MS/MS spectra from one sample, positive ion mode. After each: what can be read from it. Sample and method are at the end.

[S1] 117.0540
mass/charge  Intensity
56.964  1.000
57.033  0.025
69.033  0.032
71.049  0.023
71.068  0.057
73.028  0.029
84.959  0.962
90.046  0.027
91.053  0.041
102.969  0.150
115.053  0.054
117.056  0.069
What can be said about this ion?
Tentative composition C5H9O3+. The call may need more than this one scan. Much of the strong signal is not assigned to this ion. Eluted at 3.2 min.

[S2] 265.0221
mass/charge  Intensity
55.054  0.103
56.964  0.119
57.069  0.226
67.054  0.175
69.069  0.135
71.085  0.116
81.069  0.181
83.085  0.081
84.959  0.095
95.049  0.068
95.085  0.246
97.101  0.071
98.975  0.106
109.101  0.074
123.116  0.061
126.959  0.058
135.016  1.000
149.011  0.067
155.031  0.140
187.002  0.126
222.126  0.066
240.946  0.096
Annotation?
Fragments with one fitting formula: 57.069 C4H9+, 55.054 C4H7+. Formula: undetermined. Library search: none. Eluted at 3.2 min.

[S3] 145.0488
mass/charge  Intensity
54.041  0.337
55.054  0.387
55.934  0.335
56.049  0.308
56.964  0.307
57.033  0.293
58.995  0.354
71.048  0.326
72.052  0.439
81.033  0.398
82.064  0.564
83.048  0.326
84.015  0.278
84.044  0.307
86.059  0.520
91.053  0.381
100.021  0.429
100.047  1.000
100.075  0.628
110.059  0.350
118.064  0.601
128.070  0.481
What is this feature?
Precursor loses CH2O2 + H2O to 81.033, C2H2O3 to 71.048. Fragments with one fitting formula: 110.059 C6H8NO+, 91.053 C7H7+, 84.044 C4H6NO+, 83.048 C5H7O+, 82.064 C5H8N+, 81.033 C5H5O+, 71.048 C4H7O+, 57.033 C3H5O+, 55.054 C4H7+. Possible markers: 91.053 (benzyl or tropylium), 84.044 (glutamate or glutamine fragment). Formula: undetermined. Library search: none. Eluted at 3.2 min.

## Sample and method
Organism or sample type: Homo sapiens
Acquired on: Orbitrap Fusion Lumos
Sample: extract: cold ethanol protein precipitation; method: C18 HSS T3, positive mode; material: plasma (NIST RM 8231 suite); group: suite 1 material A
Data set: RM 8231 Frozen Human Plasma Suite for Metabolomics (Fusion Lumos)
